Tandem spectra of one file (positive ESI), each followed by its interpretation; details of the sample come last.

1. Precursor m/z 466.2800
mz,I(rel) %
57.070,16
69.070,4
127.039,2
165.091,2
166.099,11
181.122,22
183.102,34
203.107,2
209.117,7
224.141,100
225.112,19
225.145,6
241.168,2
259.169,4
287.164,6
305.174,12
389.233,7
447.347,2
Ion C25H40NO7+, likely [M+NH4]+ of C25H36O7; structure open. RT 301 s.
Peaks: m/z 389.233 C23H33O5+; m/z 305.174 C18H25O4+; m/z 287.164 C18H23O3+; m/z 259.169 C17H23O2+; m/z 225.112 C12H17O4+; m/z 224.141 C13H20O3+•; m/z 209.117 C12H17O3+; m/z 183.102 C10H15O3+; m/z 181.122 C11H17O2+; m/z 166.099 C10H14O2+•; m/z 69.070 C5H9+; m/z 57.070 C4H9+

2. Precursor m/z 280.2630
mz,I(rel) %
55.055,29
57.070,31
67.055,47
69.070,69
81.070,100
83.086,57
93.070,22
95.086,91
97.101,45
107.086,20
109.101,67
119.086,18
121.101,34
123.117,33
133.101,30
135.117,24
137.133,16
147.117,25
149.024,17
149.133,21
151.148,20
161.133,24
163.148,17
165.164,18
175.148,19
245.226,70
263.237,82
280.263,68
Tentatively the lipid FA 18:2 amide (C18H33NO, [M+H]+). RT 302 s.
Peaks: m/z 280.263 C18H34NO+ (precursor); m/z 263.237 C18H31O+; m/z 245.226 C18H29+; m/z 165.164 C12H21+; m/z 163.148 C12H19+; m/z 151.148 C11H19+; m/z 149.133 C11H17+; m/z 147.117 C11H15+; m/z 137.133 C10H17+; m/z 135.117 C10H15+; m/z 133.101 C10H13+; m/z 123.117 C9H15+; m/z 121.101 C9H13+; m/z 119.086 C9H11+; m/z 109.101 C8H13+; m/z 107.086 C8H11+; m/z 97.101 C7H13+; m/z 95.086 C7H11+; m/z 93.070 C7H9+; m/z 83.086 C6H11+; m/z 81.070 C6H9+; m/z 69.070 C5H9+; m/z 67.055 C5H7+; m/z 57.070 C4H9+; m/z 55.055 C4H7+

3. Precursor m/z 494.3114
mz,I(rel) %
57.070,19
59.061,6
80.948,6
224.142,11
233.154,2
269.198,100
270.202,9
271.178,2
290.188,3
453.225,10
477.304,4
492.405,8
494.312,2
Formula candidates: C27H44NO7+ (56% of fragment height). Small ions: 59.061 C2H7N2+, 57.070 C4H9+. RT 302 s.

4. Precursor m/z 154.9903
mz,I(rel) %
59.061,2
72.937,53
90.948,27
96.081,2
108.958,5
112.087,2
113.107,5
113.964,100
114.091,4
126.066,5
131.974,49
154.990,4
Likely inorganic or metal-containing ion. RT 303 s.

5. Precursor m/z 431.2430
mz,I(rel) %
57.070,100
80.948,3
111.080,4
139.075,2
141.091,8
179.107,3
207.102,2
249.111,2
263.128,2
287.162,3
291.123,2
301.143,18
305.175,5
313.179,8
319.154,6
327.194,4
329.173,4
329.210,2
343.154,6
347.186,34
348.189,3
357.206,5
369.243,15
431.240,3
Ion formula probably C25H35O6+. RT 303 s.
Peaks: m/z 431.240 C25H35O6+ (precursor); m/z 369.243 C24H33O3+; m/z 357.206 C22H29O4+; m/z 347.186 C20H27O5+; m/z 343.154 C20H23O5+; m/z 327.194 C21H27O3+; m/z 319.154 C18H23O5+; m/z 313.179 C20H25O3+; m/z 305.175 C18H25O4+; m/z 301.143 C18H21O4+; m/z 141.091 C8H13O2+; m/z 111.080 C7H11O+; m/z 57.070 C4H9+

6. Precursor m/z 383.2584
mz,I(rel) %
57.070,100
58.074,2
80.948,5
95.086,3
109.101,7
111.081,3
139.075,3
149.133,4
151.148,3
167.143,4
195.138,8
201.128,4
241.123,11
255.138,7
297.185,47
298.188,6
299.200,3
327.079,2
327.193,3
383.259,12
Ion C25H35O3+, likely [M+H]+ of C25H34O3; structure open. RT 304 s.
Peaks: m/z 383.259 C25H35O3+ (precursor); m/z 297.185 C20H25O2+; m/z 255.138 C17H19O2+; m/z 241.123 C16H17O2+; m/z 195.138 C12H19O2+; m/z 167.143 C11H19O+; m/z 149.133 C11H17+; m/z 109.101 C8H13+; m/z 57.070 C4H9+

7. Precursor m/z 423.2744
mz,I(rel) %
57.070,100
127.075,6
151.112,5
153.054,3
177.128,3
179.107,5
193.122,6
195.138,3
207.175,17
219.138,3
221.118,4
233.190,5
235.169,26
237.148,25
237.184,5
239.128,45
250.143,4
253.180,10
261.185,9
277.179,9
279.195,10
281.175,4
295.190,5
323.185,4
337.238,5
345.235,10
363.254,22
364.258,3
Ion C24H39O6+, likely [M+H]+ of C24H38O6; structure open. RT 305 s.
Peaks: m/z 363.254 C22H35O4+; m/z 337.238 C20H33O4+; m/z 295.190 C17H27O4+; m/z 279.195 C17H27O3+; m/z 277.179 C17H25O3+; m/z 261.185 C17H25O2+; m/z 253.180 C15H25O3+; m/z 239.128 C13H19O4+; m/z 237.148 C14H21O3+; m/z 235.169 C15H23O2+; m/z 233.190 C16H25O+; m/z 207.175 C14H23O+; m/z 193.122 C12H17O2+; m/z 179.107 C11H15O2+; m/z 151.112 C10H15O+; m/z 127.075 C7H11O2+; m/z 57.070 C4H9+

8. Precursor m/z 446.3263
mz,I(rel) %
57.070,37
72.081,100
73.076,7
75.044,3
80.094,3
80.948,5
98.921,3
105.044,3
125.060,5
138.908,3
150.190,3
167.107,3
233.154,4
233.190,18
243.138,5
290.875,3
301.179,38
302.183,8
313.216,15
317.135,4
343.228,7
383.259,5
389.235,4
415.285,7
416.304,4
Ion formula probably C27H44NO4+. RT 306 s.
Peaks: m/z 415.285 C26H39O4+; m/z 383.259 C25H35O3+; m/z 343.228 C22H31O3+; m/z 313.216 C21H29O2+; m/z 301.179 C19H25O3+; m/z 243.138 C16H19O2+; m/z 233.190 C16H25O+; m/z 233.154 C15H21O2+; m/z 125.060 C7H9O2+; m/z 72.081 C4H10N+; m/z 57.070 C4H9+

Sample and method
Source given for the study: environmental samples
MS platform: Q Exactive
Preparation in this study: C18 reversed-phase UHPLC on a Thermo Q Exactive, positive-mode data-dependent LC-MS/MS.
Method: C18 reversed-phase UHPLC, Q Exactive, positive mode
Project: EMP 500 Metabolomics
Keywords: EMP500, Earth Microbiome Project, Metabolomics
